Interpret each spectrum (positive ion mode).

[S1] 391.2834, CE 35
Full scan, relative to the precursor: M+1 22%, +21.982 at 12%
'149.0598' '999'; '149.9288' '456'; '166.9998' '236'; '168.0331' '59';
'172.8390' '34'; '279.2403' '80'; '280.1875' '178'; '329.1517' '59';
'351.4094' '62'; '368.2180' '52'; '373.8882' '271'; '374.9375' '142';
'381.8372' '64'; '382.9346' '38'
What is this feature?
Best ion formula, uncertain: C24H39O4+. Some main peaks are unassigned, so the spectrum may be mixed. RT 2027 s.

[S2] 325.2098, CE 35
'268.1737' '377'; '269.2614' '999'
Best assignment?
Best ion formula, uncertain: C20H26N3O+. The selected precursor is its M+1 isotope peak. RT 2009 s.

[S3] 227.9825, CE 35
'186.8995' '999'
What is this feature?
Reads as inorganic or metal-containing ion. This scan alone may not settle the call. Estimated probability 0.78. RT 2015 s.

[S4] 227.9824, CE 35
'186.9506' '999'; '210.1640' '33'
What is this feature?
Reads as inorganic or metal-containing ion. This scan alone may not settle the call. Estimated probability 0.78. RT 2036 s.

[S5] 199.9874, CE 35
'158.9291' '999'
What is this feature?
Reads as inorganic or metal-containing ion. Estimated probability 0.65. RT 2017 s.

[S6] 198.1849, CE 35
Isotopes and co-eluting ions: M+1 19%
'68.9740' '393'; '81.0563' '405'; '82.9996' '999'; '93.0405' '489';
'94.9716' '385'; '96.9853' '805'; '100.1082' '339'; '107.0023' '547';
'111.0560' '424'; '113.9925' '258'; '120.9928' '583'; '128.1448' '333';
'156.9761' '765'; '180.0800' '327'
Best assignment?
Best ion formula, uncertain: C12H24NO+. Some main peaks are unassigned, so the spectrum may be mixed. RT 2013 s.

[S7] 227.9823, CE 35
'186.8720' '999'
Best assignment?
Reads as inorganic or metal-containing ion. Estimated probability 0.65. The spectrum may be mixed. RT 2010 s.

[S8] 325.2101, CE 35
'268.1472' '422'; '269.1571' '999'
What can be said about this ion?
Best ion formula, uncertain: C20H26N3O+. The selected precursor is its M+1 isotope peak. RT 2011 s.

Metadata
Acquired on: LTQ-FT (Thermo Fisher Scientific)
Sample: a blank or control run
Project: LC-MS analysis of parsley
